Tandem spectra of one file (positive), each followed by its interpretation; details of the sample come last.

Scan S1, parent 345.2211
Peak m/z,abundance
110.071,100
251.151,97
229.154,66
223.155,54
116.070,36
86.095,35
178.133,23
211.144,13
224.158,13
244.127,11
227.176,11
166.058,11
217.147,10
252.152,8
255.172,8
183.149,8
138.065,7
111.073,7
Reads as magnesium adduct ion (MgC13H34N2O5Na+). (p = 0.51). RT = 2.7 min

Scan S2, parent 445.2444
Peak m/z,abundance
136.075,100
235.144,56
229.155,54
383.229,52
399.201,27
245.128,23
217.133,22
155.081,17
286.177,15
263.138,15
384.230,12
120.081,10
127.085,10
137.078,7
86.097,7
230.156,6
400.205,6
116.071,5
Losses from the precursor: C2H6O to 399.201. Fragments with one fitting formula: 86.097 C5H12N+. Tentative formulas, best first: C23H33N4O5+, score 0.12. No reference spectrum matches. RT = 2.8 min

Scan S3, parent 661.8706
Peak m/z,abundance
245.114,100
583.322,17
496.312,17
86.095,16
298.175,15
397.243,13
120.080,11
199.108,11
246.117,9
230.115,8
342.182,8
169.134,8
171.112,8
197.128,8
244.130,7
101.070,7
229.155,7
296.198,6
Fragments with one fitting formula: 101.070 C4H9N2O+, 86.095 C5H12N+. Often a marker: 86.095 (leucine or isoleucine immonium); isomers are possible. No formula scored well. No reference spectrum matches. RT = 2.8 min

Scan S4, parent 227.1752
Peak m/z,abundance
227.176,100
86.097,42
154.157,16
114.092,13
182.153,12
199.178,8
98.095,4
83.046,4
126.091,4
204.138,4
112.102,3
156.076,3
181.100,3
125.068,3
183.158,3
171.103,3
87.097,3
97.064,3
Likely formula C12H22N2O2 ([M+H]+, ion C12H23N2O2+). A better scan would help confirm this. (p = 0.71). RT = 2.9 min.
Fragment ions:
- 227.176 C12H23N2O2+ (precursor)
- 182.153 C11H20NO+
- 126.091 C7H12NO+
- 114.092 C6H12NO+
- 98.095 C6H12N+
- 97.064 C6H9O+
- 86.097 C5H12N+
Structure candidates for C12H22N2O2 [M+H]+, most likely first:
- Cyclo(L-leucyl-leucyl), CC(C)CC1NC(=O)C(CC(C)C)NC1=O 40%
- Cyclo-(Leu-Ile), CCC(C)C1N=C(O)C(CC(C)C)N=C1O 9%
- cyclo(L-isoleucyl-isoleucyl), CCC(C)C1NC(=O)C(C(C)CC)NC1=O 5%
- something else 46%

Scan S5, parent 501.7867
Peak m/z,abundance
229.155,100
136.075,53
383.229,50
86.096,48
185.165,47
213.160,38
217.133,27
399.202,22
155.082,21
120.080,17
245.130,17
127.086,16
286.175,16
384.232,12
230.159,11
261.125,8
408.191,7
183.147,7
Fragments with one fitting formula: 86.096 C5H12N+. Often a marker: 86.096 (leucine or isoleucine immonium); isomers are possible. No formula scored well. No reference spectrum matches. RT = 2.9 min

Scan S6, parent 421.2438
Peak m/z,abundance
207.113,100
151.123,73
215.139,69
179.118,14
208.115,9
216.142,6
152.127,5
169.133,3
Likely formula C21H32N4O5 ([M+H]+, ion C21H33N4O5+). (p = 0.84). RT = 2.9 min.
Fragment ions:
- 215.139 C10H19N2O3+
- 207.113 C11H15N2O2+
- 179.118 C10H15N2O+
- 151.123 C9H15N2+

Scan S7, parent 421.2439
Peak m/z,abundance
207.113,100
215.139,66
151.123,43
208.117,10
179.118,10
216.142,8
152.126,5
Likely formula C21H32N4O5 ([M+H]+, ion C21H33N4O5+). Class: Carboxylic acids and derivatives. (p = 0.84). RT = 2.9 min.
Fragment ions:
- 215.139 C10H19N2O3+
- 207.113 C11H15N2O2+
- 179.118 C10H15N2O+
- 151.123 C9H15N2+

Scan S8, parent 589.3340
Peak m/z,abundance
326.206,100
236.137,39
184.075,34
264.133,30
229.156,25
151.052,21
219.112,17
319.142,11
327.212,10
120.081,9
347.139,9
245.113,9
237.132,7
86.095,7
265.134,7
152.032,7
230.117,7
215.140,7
Fragments with one fitting formula: 120.081 C8H10N+, 86.095 C5H12N+. No formula scored well. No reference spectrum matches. RT = 3.0 min

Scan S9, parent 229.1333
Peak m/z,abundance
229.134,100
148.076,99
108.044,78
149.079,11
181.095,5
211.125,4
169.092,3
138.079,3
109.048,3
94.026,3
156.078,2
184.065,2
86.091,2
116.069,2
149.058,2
Likely formula C14H16N2O ([M+H]+, ion C14H17N2O+). A better scan would help confirm this. (p = 0.71). RT = 3.1 min.
Fragment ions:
- 229.134 C14H17N2O+ (precursor)
- 211.125 C14H15N2+
- 148.076 C9H10NO+
- 108.044 C6H6NO+

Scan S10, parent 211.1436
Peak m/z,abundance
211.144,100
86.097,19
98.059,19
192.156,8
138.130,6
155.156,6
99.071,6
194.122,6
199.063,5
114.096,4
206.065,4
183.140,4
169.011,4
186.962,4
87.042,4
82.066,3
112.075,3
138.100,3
Ion formula probably C11H19N2O2+. RT = 3.1 min

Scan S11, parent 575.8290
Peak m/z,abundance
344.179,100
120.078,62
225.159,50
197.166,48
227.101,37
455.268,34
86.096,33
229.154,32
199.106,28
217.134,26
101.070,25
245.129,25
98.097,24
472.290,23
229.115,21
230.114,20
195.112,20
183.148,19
Fragments with one fitting formula: 101.070 C4H9N2O+, 98.097 C6H12N+, 86.096 C5H12N+. Often a marker: 86.096 (leucine or isoleucine immonium); isomers are possible. No formula scored well. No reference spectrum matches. RT = 3.1 min

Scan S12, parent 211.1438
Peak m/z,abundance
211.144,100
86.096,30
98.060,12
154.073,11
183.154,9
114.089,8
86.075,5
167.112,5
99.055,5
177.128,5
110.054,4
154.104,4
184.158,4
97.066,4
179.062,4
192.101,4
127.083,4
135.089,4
[M+H]+ of C11H18N2O2; a weak lead is Cyclo(proline-leucine), CC(C)CC1NC(=O)C2CCCN2C1=O or something close to it. RT = 3.1 min

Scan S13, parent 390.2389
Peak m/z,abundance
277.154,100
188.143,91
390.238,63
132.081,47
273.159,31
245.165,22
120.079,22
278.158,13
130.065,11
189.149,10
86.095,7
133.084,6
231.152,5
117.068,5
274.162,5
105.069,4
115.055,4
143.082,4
Ion formula probably C21H32N3O4+. (p = 0.78). RT = 3.1 min.
Fragment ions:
- 390.238 C21H32N3O4+ (precursor)
- 277.154 C15H21N2O3+
- 273.159 C16H21N2O2+
- 245.165 C15H21N2O+
- 188.143 C13H18N+
- 132.081 C9H10N+
- 130.065 C9H8N+
- 120.079 C8H10N+
- 105.069 C8H9+
- 86.095 C5H12N+

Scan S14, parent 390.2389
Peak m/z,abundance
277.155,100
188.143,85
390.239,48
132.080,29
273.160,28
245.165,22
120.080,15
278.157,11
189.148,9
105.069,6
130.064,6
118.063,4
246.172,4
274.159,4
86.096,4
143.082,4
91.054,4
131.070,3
Ion formula probably C21H32N3O4+. (p = 0.78). RT = 3.1 min.
Fragment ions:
- 390.239 C21H32N3O4+ (precursor)
- 277.155 C15H21N2O3+
- 273.160 C16H21N2O2+
- 245.165 C15H21N2O+
- 188.143 C13H18N+
- 132.080 C9H10N+
- 130.064 C9H8N+
- 120.080 C8H10N+
- 105.069 C8H9+

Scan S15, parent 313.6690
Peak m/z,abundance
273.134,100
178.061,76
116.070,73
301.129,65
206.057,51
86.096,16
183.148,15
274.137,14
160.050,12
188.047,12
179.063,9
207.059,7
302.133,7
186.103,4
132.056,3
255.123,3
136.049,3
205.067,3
Fragments with one fitting formula: 86.096 C5H12N+. Often a marker: 86.096 (leucine or isoleucine immonium); isomers are possible. No formula scored well. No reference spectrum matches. RT = 3.1 min

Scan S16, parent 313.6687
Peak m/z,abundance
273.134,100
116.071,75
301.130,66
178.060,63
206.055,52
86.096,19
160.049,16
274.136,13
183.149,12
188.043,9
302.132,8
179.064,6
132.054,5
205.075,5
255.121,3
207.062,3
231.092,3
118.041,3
Fragments with one fitting formula: 86.096 C5H12N+. Often a marker: 86.096 (leucine or isoleucine immonium); isomers are possible. No formula scored well. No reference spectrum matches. RT = 3.2 min

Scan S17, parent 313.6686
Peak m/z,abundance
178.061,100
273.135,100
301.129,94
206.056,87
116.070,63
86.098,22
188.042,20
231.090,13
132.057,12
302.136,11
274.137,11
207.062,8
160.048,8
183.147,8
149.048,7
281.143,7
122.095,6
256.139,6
Fragments with one fitting formula: 86.098 C5H12N+. Often a marker: 86.098 (leucine or isoleucine immonium); isomers are possible. No formula scored well. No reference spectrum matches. RT = 3.2 min

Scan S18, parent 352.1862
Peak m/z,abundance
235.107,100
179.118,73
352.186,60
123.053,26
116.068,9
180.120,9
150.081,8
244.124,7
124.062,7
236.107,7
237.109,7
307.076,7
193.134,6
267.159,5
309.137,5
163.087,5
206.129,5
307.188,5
Tentative formulas, best first: C17H26N3O5+, score 0.09. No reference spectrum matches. RT = 3.3 min

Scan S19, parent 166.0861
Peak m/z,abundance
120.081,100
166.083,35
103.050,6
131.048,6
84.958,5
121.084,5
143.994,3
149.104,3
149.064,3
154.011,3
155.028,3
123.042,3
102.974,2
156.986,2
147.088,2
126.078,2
Likely Phenylalanine, NC(Cc1ccccc1)C(=O)O (C9H11NO2, [M+H]+). A better scan would help confirm this. (p = 0.75). RT = 3.3 min.
Fragment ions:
- 131.048 C9H7O+
- 120.081 C8H10N+ phenylalanine immonium
Structure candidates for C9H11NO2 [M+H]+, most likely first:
- Phenylalanine, NC(Cc1ccccc1)C(=O)O 75%
- something else 25%

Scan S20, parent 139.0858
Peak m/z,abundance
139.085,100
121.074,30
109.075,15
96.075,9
Ion formula probably C7H11N2O+. RT = 3.3 min

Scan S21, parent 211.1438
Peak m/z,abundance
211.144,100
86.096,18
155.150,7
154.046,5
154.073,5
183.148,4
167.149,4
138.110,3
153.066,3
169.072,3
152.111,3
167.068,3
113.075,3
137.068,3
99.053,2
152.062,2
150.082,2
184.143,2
Ion formula probably C11H19N2O2+. RT = 3.3 min

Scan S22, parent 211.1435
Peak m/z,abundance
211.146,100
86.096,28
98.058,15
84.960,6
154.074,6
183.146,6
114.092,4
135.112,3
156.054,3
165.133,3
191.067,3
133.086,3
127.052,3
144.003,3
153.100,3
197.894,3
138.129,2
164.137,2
Likely formula C11H18N2O2 ([M+H]+, ion C11H19N2O2+). (p = 0.87). RT = 3.3 min.
Fragment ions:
- 211.146 C11H19N2O2+ (precursor)
- 135.112 C5H15N2O2+
- 114.092 C6H12NO+
- 86.096 C5H12N+
Structure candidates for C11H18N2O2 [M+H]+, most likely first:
- Cyclo(proline-leucine), CC(C)CC1NC(=O)C2CCCN2C1=O 34%
- CCCCC1NC(=O)C2CCCN2C1=O 3%
- something else 63%

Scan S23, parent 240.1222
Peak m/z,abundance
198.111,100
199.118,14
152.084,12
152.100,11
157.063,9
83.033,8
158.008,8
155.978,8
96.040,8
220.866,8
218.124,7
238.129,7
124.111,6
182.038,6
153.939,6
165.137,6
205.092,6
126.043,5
Likely formula C12H17NO4 ([M+H]+, ion C12H18NO4+). A better scan would help confirm this. (p = 0.90). RT = 3.4 min.
Fragment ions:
- 198.111 C10H16NO3+
- 157.063 C11H9O+
- 124.111 C8H14N+

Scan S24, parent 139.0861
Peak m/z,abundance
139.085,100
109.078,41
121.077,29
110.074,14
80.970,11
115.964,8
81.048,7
The ion is C7H11N2O+. A better scan would help confirm this. RT = 3.4 min

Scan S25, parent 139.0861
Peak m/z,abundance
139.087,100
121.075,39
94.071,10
Likely formula C7H10N2O ([M+H]+, ion C7H11N2O+). A better scan would help confirm this. (p = 0.87). RT = 3.4 min.
Fragment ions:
- 139.087 C7H11N2O+ (precursor)
- 121.075 C7H9N2+

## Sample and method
Study organism: Escherichia coli
Acquired on: maXis 4G
Study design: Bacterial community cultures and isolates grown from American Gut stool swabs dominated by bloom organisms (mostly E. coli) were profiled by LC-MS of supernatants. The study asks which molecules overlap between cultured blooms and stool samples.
Material: culture supernatant
Extract: solid-phase extraction, methanol eluate
Medium: tryptic soy broth
Study: AMG Bloom Attack
Keywords: bacteria, cultures, bloom
Repository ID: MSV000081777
